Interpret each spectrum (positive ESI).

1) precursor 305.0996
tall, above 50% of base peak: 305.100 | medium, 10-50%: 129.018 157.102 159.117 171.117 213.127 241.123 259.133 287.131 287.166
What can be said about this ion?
Tentative composition C14H18NaO6+. Eluted at 5.3 min.
Peaks: 129.018 = C5H5O4+ (C9H13NaO2 lost) | 157.102 = C12H13+ (C2H5NaO6 lost) | 159.117 = C12H15+ (C2H3NaO6 lost) | 305.100 = C14H18NaO6+ precursor

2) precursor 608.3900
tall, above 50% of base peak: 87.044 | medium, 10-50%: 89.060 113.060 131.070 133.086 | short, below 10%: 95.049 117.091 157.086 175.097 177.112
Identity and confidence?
Fragments with one fitting formula: 157.086 C8H13O3+, 133.086 C6H13O3+, 131.070 C6H11O3+, 113.060 C6H9O2+, 95.049 C6H7O+, 89.060 C4H9O2+, 87.044 C4H7O2+. Often a marker: 133.086 (polyethylene glycol unit), 89.060 (polyethylene glycol unit); isomers are possible. Candidate ion formulas, none certain: C32H54N3O8+, score 0.24. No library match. Eluted at 5.2 min.

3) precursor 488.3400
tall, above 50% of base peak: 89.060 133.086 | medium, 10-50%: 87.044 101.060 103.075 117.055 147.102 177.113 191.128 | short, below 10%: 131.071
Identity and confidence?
Fragments with one fitting formula: 147.102 C7H15O3+, 133.086 C6H13O3+, 131.071 C6H11O3+, 117.055 C5H9O3+, 103.075 C5H11O2+, 101.060 C5H9O2+, 89.060 C4H9O2+, 87.044 C4H7O2+. Often a marker: 133.086 (polyethylene glycol unit), 89.060 (polyethylene glycol unit); isomers are possible. No formula scored well. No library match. Eluted at 5.5 min.

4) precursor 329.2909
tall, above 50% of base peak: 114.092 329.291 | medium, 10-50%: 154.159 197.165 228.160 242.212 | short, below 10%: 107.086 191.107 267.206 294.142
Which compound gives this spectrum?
Fragments with one fitting formula: 154.159 C10H20N+, 114.092 C6H12NO+, 107.086 C8H11+. No formula scored well. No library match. Eluted at 5.6 min.

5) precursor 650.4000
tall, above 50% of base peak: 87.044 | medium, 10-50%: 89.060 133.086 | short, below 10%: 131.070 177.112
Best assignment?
[M+NH4]+ of C28H56O15, probably CC(=O)OCCOCCOCCOCCOCCOCCOCCOCCOCCOCCOCCOCCOCCO. Likely class: Carboxylic acids and derivatives. Eluted at 5.4 min.
Peaks: 87.044 = C4H7O2+ | 89.060 = C4H9O2+ | 131.070 = C6H11O3+ | 133.086 = C6H13O3+ | 177.112 = C8H17O4+
Structure candidates for C28H56O15 [M+NH4]+, most likely first: 0.75 CC(=O)OCCOCCOCCOCCOCCOCCOCCOCCOCCOCCOCCOCCOCCO | 0.25 other

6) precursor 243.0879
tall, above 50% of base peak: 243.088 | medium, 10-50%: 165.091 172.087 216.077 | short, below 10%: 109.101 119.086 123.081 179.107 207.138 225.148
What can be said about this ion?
Likely lumichrome, Cc1cc2nc3[nH]c(=O)[nH]c(=O)c3nc2cc1C or a close isomer (C12H10N4O2, [M+H]+). Eluted at 5.3 min.

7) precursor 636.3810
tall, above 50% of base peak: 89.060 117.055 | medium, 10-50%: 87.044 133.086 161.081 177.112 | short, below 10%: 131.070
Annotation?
[M+NH4]+ of C27H54O15, probably COC(=O)COCCOCCOCCOCCOCCOCCOCCOCCOCCOCCOCCOCCO. Likely class: Carboxylic acids and derivatives. Eluted at 5.2 min.
Peaks: 87.044 = C4H7O2+ | 89.060 = C4H9O2+ | 117.055 = C5H9O3+ | 131.070 = C6H11O3+ | 133.086 = C6H13O3+ | 161.081 = C7H13O4+ | 177.112 = C8H17O4+
Structure candidates for C27H54O15 [M+NH4]+, most likely first: 0.73 COC(=O)COCCOCCOCCOCCOCCOCCOCCOCCOCCOCCOCCOCCO | 0.06 O=C(O)CCOCCOCCOCCOCCOCCOCCOCCOCCOCCOCCOCCOCCO | 0.21 other

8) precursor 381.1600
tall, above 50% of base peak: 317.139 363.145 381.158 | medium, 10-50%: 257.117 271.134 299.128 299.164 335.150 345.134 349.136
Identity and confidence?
No formula scored well. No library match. Eluted at 5.1 min.

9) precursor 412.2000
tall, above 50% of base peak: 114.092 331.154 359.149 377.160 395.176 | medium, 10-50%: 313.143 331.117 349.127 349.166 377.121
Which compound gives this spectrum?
Fragments with one fitting formula: 114.092 C6H12NO+. No formula scored well. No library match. Eluted at 5.1 min.

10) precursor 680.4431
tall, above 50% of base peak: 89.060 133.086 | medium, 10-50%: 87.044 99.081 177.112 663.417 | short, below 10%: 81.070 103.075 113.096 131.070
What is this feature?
Tentatively OCCOCCOCCOCCOCCOCCOCCCCOCCOCCOCCOCCOCCOCCOCCO or a related isomer (C30H62O15, [M+NH4]+). Likely class: Organooxygen compounds. Eluted at 5.6 min.
Peaks: 81.070 = C6H9+ | 87.044 = C4H7O2+ | 89.060 = C4H9O2+ | 99.081 = C6H11O+ | 103.075 = C5H11O2+ | 113.096 = C7H13O+ | 131.070 = C6H11O3+ | 133.086 = C6H13O3+ | 177.112 = C8H17O4+ | 663.417 = C30H63O15+ (NH3 lost)
Structure candidates for C30H62O15 [M+NH4]+, most likely first: 0.30 CCOCCOCCOCCOCCOCCOCCOCCOCCOCCOCCOCCOCCOCCOCCO | 0.17 OCCOCCOCCOCCOCCOCCOCCCCOCCOCCOCCOCCOCCOCCOCCO | 0.53 other

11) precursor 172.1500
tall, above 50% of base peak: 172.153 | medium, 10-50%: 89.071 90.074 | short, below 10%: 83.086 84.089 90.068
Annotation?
No formula scored well. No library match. Eluted at 5.6 min.

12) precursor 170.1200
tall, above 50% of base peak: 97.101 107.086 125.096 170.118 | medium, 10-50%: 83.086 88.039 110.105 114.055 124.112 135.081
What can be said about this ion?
Likely formula C9H15NO2 ([M+H]+, ion C9H16NO2+). Eluted at 5.6 min.
Peaks: 83.086 = C6H11+ (C3H5NO2 lost) | 88.039 = C3H6NO2+ (C6H10 lost) | 97.101 = C7H13+ (C2H3NO2 lost) | 107.086 = C8H11+ (CH5NO2 lost) | 114.055 = C5H8NO2+ (C4H8 lost) | 124.112 = C8H14N+ (CH2O2 lost) | 125.096 = C8H13O+ (CH3NO lost) | 135.081 = C9H11O+ (H2O + NH3 lost) | 170.118 = C9H16NO2+ precursor

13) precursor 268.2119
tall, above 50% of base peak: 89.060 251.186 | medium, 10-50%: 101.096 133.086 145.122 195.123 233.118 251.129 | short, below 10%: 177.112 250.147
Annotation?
[M+NH4]+ of C12H26O5; best candidate, uncertain: Tetraethyleneglycol monobutyl ether, CCCCOCCOCCOCCOCCO. Likely class: Organooxygen compounds. Eluted at 5.6 min.
Peaks: 89.060 = C4H9O2+ (C8H21NO3 lost) | 101.096 = C6H13O+ (C6H17NO4 lost) | 133.086 = C6H13O3+ (C6H17NO2 lost) | 145.122 = C8H17O2+ (C4H13NO3 lost) | 195.123 = C8H19O5+ (C4H11N lost) | 251.186 = C12H27O5+ (NH3 lost)
Structure candidates for C12H26O5 [M+NH4]+, most likely first: 0.68 Tetraethyleneglycol monobutyl ether, CCCCOCCOCCOCCOCCO | 0.32 other

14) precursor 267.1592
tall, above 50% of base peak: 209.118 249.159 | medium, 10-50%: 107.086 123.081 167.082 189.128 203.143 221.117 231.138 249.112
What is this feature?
Precursor loses 2 H2O to 231.138, C2H6O to 221.117, CH2O2 + H2O to 203.143. Fragments with one fitting formula: 123.081 C8H11O+, 107.086 C8H11+. No formula scored well. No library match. Eluted at 5.3 min.

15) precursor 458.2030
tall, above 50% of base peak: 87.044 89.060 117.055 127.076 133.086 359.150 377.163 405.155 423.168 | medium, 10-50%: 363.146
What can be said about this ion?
Ion formula C21H32NO10+; adduct and structure open. Eluted at 5.1 min.
Peaks: 87.044 = C4H7O2+ | 89.060 = C4H9O2+ | 117.055 = C5H9O3+ | 127.076 = C7H11O2+ | 133.086 = C6H13O3+ | 359.150 = C20H23O6+ (CH9NO4 lost) | 405.155 = C21H25O8+ (2 H2O + NH3 lost)

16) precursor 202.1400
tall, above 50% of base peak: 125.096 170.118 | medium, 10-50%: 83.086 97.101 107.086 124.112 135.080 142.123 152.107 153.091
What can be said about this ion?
No formula scored well. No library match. Eluted at 5.5 min.

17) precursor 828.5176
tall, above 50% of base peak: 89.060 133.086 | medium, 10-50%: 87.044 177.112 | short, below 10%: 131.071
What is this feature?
[M+NH4]+ of C36H74O19, probably OCCOCCOCCOCCOCCOCCOCCOCCOCCOCCOCCOCCOCCOCCOCCOCCOCCOCCO. Likely class: Organooxygen compounds. Eluted at 5.2 min.
Peaks: 87.044 = C4H7O2+ | 89.060 = C4H9O2+ | 131.071 = C6H11O3+ | 133.086 = C6H13O3+ | 177.112 = C8H17O4+
Structure candidates for C36H74O19 [M+NH4]+, most likely first: 0.70 OCCOCCOCCOCCOCCOCCOCCOCCOCCOCCOCCOCCOCCOCCOCCOCCOCCOCCO | 0.30 other

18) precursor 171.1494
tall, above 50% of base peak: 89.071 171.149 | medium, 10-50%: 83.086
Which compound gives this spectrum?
Likely formula C9H18N2O ([M+H]+, ion C9H19N2O+). Eluted at 5.5 min.
Peaks: 83.086 = C6H11+ (C3H8N2O lost) | 89.071 = C3H9N2O+ (C6H10 lost) | 171.149 = C9H19N2O+ precursor
Structure candidates for C9H18N2O [M+H]+, most likely first: 0.08 2-amino-N-cyclohexylpropanamide, CC(N)C(=O)NC1CCCCC1 | 0.04 2-(methylamino)-N-(1-methylcyclopentyl)acetamide, CNCC(=O)NC1(C)CCCC1 | 0.04 1-Cyclohexyl-3-ethylurea, CCNC(=O)NC1CCCCC1 | 0.84 other

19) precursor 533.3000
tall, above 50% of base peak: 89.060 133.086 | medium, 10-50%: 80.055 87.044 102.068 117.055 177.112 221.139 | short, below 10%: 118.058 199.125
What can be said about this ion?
Likely formula C22H42O13 ([M+NH4]+, ion C22H46NO13+). Likely class: Carboxylic acids and derivatives. The selected precursor is its M+1 isotope peak. Eluted at 5.6 min.

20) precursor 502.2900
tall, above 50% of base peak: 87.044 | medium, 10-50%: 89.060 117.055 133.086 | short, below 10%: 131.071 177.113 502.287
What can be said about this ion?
Tentative composition C23H46NNaO7P+. The call may need more than this one scan. Eluted at 5.6 min.
Peaks: 87.044 = C4H7O2+ | 89.060 = C4H9O2+ | 117.055 = C5H9O3+ | 131.071 = C6H11O3+ | 133.086 = C6H13O3+ | 177.113 = C8H17O4+ | 502.287 = C23H46NNaO7P+ precursor

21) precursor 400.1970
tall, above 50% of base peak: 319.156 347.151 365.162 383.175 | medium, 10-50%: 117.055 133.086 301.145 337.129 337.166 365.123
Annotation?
Likely formula C19H26O8 ([M+NH4]+, ion C19H30NO8+). Eluted at 5.4 min.
Peaks: 117.055 = C5H9O3+ | 133.086 = C6H13O3+ | 301.145 = C18H21O4+ (CH9NO4 lost) | 337.129 = C17H21O7+ (C2H9NO lost)

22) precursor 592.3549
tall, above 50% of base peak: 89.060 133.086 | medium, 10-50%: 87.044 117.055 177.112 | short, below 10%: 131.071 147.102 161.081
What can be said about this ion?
[M+NH4]+ of C25H50O14, probably COC(=O)COCCOCCOCCOCCOCCOCCOCCOCCOCCOCCOCCO. Likely class: Carboxylic acids and derivatives. Eluted at 5.1 min.
Peaks: 87.044 = C4H7O2+ | 89.060 = C4H9O2+ | 117.055 = C5H9O3+ | 131.071 = C6H11O3+ | 133.086 = C6H13O3+ | 147.102 = C7H15O3+ | 161.081 = C7H13O4+ | 177.112 = C8H17O4+
Structure candidates for C25H50O14 [M+NH4]+, most likely first: 0.72 COC(=O)COCCOCCOCCOCCOCCOCCOCCOCCOCCOCCOCCO | 0.28 other

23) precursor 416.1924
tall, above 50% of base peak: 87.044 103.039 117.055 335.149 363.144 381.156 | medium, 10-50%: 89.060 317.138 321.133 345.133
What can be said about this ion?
Likely formula C19H26O9 ([M+NH4]+, ion C19H30NO9+). A better scan would help confirm this. Eluted at 5.2 min.
Peaks: 87.044 = C4H7O2+ | 89.060 = C4H9O2+ | 103.039 = C4H7O3+ | 117.055 = C5H9O3+ | 317.138 = C18H21O5+ (CH9NO4 lost) | 321.133 = C17H21O6+ (C2H9NO3 lost) | 335.149 = C18H23O6+ (CH7NO3 lost) | 345.133 = C19H21O6+ (H9NO3 lost) | 363.144 = C19H23O7+ (2 H2O + NH3 lost) | 381.156 = C19H25O8+ (H2O + NH3 lost)

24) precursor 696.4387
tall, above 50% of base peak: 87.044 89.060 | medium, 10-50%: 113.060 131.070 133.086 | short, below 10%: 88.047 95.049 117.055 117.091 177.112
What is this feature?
[M+NH4]+ of C30H62O16; best candidate, uncertain: HO-PEG15-OH, OCCOCCOCCOCCOCCOCCOCCOCCOCCOCCOCCOCCOCCOCCOCCO. Eluted at 5.5 min.
Peaks: 87.044 = C4H7O2+ | 89.060 = C4H9O2+ | 95.049 = C6H7O+ | 113.060 = C6H9O2+ | 117.055 = C5H9O3+ | 117.091 = C6H13O2+ | 131.070 = C6H11O3+ | 133.086 = C6H13O3+ | 177.112 = C8H17O4+
Structure candidates for C30H62O16 [M+NH4]+, most likely first: 0.54 HO-PEG15-OH, OCCOCCOCCOCCOCCOCCOCCOCCOCCOCCOCCOCCOCCOCCOCCO | 0.03 COC(COCCOCCOCCOCCOCCOCCOCCOCCOCCOCCOCCOCCOCCO)OC (in silico) | 0.43 other

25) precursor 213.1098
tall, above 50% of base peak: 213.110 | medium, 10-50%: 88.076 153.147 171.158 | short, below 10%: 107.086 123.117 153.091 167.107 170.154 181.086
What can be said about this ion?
Fragments with one fitting formula: 88.076 C4H10NO+. No formula scored well. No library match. Eluted at 5.4 min.

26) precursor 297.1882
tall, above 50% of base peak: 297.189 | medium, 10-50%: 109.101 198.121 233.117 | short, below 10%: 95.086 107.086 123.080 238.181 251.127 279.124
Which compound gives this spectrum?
Fragments with one fitting formula: 123.080 C8H11O+, 109.101 C8H13+, 107.086 C8H11+, 95.086 C7H11+. No formula scored well. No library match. Eluted at 5.3 min.

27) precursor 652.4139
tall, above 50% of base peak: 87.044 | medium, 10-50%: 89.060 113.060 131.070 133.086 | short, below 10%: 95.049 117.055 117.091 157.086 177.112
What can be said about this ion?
[M+NH4]+ of C28H58O15; best candidate, uncertain: HO-PEG14-OH, OCCOCCOCCOCCOCCOCCOCCOCCOCCOCCOCCOCCOCCOCCO. Likely class: Organooxygen compounds. Eluted at 5.3 min.
Peaks: 87.044 = C4H7O2+ | 89.060 = C4H9O2+ | 95.049 = C6H7O+ | 113.060 = C6H9O2+ | 117.055 = C5H9O3+ | 117.091 = C6H13O2+ | 131.070 = C6H11O3+ | 133.086 = C6H13O3+ | 157.086 = C8H13O3+ | 177.112 = C8H17O4+
Structure candidates for C28H58O15 [M+NH4]+, most likely first: 0.69 HO-PEG14-OH, OCCOCCOCCOCCOCCOCCOCCOCCOCCOCCOCCOCCOCCOCCO | 0.31 other

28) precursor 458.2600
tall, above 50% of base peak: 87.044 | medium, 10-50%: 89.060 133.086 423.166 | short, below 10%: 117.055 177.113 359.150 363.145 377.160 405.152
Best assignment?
Likely formula C19H36O11 ([M+NH4]+, ion C19H40NO11+). Eluted at 5.4 min.
Peaks: 87.044 = C4H7O2+ | 89.060 = C4H9O2+ | 117.055 = C5H9O3+ | 133.086 = C6H13O3+ | 177.113 = C8H17O4+

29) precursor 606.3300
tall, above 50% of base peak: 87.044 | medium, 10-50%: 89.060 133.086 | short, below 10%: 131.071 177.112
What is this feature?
Fragments with one fitting formula: 133.086 C6H13O3+, 89.060 C4H9O2+, 87.044 C4H7O2+. Often a marker: 133.086 (polyethylene glycol unit), 89.060 (polyethylene glycol unit); isomers are possible. Candidate ion formulas, none certain: C32H48NO10+, score 0.15. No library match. Eluted at 5.2 min.

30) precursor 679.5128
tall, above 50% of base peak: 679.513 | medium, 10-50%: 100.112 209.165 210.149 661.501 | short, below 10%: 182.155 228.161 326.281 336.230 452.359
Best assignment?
Tentatively O=C1CCCCC(=O)NCCCCCCNC(=O)CCCCC(=O)NCCCCCCNC(=O)CCCCC(=O)NCCCCCCN1 or a related isomer (C36H66N6O6, [M+H]+). Likely class: Lactams. Eluted at 5.4 min.
Peaks: 100.112 = C6H14N+ | 182.155 = C11H20NO+ | 209.165 = C12H21N2O+ | 210.149 = C12H20NO2+ | 228.161 = C12H22NO3+ | 326.281 = C18H36N3O2+ | 452.359 = C24H46N5O3+ | 661.501 = C36H65N6O5+ (H2O lost) | 679.513 = C36H67N6O6+ precursor
Structure candidates for C36H66N6O6 [M+H]+, most likely first: 0.35 O=C1CCCCC(=O)NCCCCCCNC(=O)CCCCC(=O)NCCCCCCNC(=O)CCCCC(=O)NCCCCCCN1 | 0.65 other

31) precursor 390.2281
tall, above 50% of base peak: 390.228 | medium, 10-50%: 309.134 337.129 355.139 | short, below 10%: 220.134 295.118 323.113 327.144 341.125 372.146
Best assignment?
Tentative composition C22H32NO5+. A better scan would help confirm this. Eluted at 5.3 min.
Peaks: 220.134 = C13H18NO2+ (C9H14O3 lost) | 390.228 = C22H32NO5+ precursor

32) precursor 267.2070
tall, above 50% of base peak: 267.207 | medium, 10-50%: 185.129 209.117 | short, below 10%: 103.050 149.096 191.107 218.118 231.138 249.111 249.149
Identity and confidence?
Fragments with one fitting formula: 149.096 C10H13O+, 103.050 C3H7N2O2+. No formula scored well. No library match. Eluted at 5.2 min.

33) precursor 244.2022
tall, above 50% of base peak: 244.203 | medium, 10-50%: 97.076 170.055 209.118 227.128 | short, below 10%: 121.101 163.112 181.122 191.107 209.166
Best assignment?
Likely formula C12H25N3O2 ([M+H]+, ion C12H26N3O2+). Eluted at 5.4 min.

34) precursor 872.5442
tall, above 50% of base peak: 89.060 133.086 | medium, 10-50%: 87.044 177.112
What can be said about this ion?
[M+NH4]+ of C38H78O20, probably OCCOCCOCCOCCOCCOCCOCCOCCOCCOCCOCCOCCOCCOCCOCCOCCOCCOCCOCCO. Likely class: Organooxygen compounds. Eluted at 5.3 min.
Peaks: 87.044 = C4H7O2+ | 89.060 = C4H9O2+ | 133.086 = C6H13O3+ | 177.112 = C8H17O4+
Structure candidates for C38H78O20 [M+NH4]+, most likely first: 0.73 OCCOCCOCCOCCOCCOCCOCCOCCOCCOCCOCCOCCOCCOCCOCCOCCOCCOCCOCCO | 0.27 other

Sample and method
Source given for the study: environmental samples
Mass spectrometer: Q Exactive
Study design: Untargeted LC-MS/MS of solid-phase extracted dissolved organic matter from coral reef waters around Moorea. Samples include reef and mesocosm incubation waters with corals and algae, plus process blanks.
Sample: setting: coral reef, Moorea; material: reef seawater dissolved organic matter (PPL extract); extract: solid-phase extraction (PPL)
Data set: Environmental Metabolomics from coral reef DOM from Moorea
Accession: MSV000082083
